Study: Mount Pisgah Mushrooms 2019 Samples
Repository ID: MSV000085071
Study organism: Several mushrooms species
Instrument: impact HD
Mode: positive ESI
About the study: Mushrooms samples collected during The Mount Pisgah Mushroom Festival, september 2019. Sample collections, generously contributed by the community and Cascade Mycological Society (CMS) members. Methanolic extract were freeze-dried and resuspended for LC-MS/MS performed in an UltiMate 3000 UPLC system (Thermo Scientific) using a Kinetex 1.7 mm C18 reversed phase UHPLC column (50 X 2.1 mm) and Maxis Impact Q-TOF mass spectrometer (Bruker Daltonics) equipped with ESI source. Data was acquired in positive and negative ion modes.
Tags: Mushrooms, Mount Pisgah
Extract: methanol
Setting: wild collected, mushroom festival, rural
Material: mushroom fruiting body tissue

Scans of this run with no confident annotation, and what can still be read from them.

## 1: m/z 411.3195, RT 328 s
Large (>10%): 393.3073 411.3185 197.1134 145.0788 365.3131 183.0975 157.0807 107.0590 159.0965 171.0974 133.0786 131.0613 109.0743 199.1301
Losses from the precursor: H2O to 393.3073, CH2O2 to 365.3131. No formula scored well. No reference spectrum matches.

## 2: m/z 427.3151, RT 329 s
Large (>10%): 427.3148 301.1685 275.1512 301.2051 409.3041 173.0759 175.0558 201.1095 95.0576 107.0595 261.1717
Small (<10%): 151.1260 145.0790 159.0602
Losses from the precursor: H2O to 409.3041. Low-mass fragments fit 107.0595 C6H7N2+. No formula scored well. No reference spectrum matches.

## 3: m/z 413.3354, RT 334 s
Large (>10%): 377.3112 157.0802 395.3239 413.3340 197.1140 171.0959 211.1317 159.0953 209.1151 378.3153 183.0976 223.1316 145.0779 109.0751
Losses from the precursor: H2O to 395.3239. No formula scored well. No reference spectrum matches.

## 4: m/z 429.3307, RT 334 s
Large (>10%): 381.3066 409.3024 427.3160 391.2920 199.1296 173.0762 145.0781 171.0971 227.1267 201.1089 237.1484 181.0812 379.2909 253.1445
No formula scored well. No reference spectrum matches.

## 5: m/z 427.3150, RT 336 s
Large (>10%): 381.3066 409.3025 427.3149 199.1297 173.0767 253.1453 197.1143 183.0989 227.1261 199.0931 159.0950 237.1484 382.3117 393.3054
Losses from the precursor: H2O to 409.3025. No formula scored well. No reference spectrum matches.

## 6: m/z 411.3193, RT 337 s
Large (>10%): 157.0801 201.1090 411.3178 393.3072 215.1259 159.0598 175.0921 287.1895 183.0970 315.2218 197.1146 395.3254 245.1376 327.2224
Losses from the precursor: H2O to 393.3072. No formula scored well. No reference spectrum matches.

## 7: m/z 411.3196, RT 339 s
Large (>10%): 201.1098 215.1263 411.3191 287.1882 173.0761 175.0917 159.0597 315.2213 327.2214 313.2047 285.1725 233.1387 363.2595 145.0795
No formula scored well. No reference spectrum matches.

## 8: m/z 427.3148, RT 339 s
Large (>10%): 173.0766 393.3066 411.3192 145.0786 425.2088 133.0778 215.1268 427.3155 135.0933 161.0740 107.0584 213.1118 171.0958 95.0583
No formula scored well. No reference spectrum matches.

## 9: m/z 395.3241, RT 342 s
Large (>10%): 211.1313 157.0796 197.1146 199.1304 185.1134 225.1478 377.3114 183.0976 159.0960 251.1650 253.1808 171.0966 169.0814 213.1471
Losses from the precursor: H2O to 377.3114. No formula scored well. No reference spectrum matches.

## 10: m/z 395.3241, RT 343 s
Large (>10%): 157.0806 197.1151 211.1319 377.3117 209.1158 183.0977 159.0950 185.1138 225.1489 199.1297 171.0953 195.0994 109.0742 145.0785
Losses from the precursor: H2O to 377.3117. No formula scored well. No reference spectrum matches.

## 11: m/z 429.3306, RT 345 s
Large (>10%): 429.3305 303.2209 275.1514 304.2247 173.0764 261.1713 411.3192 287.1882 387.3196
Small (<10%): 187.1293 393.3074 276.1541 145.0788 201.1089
Losses from the precursor: H2O to 411.3192, 2 H2O to 393.3074, C2H2O to 387.3196. No formula scored well. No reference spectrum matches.

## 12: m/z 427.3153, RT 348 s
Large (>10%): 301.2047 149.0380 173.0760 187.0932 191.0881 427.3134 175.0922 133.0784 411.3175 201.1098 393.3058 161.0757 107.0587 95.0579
No formula scored well. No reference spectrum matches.

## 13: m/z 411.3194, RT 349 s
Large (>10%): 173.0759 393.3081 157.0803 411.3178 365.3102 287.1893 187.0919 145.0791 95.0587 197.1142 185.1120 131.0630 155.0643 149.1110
Losses from the precursor: H2O to 393.3081. No formula scored well. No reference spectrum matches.

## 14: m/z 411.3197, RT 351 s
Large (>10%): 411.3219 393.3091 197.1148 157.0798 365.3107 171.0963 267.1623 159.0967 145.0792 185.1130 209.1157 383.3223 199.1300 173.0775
Losses from the precursor: H2O to 393.3091. No formula scored well. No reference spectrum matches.

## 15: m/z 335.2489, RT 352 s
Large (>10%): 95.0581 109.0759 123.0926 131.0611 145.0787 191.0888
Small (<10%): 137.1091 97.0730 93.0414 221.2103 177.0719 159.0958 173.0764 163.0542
Low-mass fragments fit 109.0759 C6H9N2+. No formula scored well. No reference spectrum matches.

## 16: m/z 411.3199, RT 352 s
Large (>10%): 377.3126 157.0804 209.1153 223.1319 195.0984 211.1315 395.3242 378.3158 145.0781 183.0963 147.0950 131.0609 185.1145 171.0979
No formula scored well. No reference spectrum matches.

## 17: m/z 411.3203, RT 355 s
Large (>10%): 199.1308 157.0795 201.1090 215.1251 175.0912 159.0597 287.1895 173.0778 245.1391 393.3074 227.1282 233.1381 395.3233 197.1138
Losses from the precursor: H2O to 393.3074. No formula scored well. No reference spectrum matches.

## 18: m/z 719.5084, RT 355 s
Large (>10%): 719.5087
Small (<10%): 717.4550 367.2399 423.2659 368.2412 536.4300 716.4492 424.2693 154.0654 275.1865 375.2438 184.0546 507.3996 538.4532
No formula scored well. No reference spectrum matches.

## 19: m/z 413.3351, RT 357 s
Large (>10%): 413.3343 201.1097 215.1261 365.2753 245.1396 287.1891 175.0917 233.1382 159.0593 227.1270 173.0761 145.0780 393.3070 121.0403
No formula scored well. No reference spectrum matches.

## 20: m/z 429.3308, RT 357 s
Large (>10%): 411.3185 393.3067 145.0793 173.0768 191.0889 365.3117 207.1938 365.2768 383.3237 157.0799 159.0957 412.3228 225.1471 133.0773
Losses from the precursor: H2O to 411.3185, CH2O2 to 383.3237. No formula scored well. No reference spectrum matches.

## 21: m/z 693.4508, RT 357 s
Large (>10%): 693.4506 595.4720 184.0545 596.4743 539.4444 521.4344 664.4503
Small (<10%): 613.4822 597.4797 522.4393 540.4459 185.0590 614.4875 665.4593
Ion formula probably C39H66O8P+. This scan alone may not settle the call.

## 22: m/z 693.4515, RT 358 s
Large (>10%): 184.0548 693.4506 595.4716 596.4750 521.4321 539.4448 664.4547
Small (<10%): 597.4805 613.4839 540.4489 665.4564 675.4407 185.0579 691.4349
Ion formula probably C39H66O8P+. This scan alone may not settle the call.

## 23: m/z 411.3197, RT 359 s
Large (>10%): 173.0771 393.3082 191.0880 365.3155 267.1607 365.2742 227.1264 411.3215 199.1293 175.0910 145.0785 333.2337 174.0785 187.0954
Losses from the precursor: H2O to 393.3082. No formula scored well. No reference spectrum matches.

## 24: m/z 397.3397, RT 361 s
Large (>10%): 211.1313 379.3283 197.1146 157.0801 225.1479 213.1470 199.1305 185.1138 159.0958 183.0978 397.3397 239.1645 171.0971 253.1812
Losses from the precursor: H2O to 379.3283. No formula scored well. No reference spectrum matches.

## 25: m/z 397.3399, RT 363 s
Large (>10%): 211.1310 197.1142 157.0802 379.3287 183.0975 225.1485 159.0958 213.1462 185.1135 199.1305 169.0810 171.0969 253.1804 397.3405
Losses from the precursor: H2O to 379.3287. No formula scored well. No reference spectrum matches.

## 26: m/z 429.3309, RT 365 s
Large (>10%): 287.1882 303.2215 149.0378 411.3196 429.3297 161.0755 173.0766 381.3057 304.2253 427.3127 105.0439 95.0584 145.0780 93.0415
Losses from the precursor: H2O to 411.3196. Low-mass fragments fit 105.0439 C6H5N2+. No formula scored well. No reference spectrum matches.

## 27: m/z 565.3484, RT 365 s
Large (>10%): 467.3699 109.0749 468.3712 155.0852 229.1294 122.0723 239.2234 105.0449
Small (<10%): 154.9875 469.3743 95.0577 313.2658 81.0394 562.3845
Losses from the precursor: H3PO4 to 467.3699. Low-mass fragments fit 155.0852 C12H11+, 105.0449 C6H5N2+. No formula scored well. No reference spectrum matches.

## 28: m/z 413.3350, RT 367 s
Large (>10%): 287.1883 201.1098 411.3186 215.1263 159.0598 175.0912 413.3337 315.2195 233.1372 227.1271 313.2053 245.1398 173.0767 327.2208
No formula scored well. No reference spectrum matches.

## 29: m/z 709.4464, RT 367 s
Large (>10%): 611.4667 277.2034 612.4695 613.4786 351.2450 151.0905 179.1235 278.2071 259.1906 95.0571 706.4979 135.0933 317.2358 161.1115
Losses from the precursor: H3PO4 to 611.4667. No formula scored well. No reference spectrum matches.
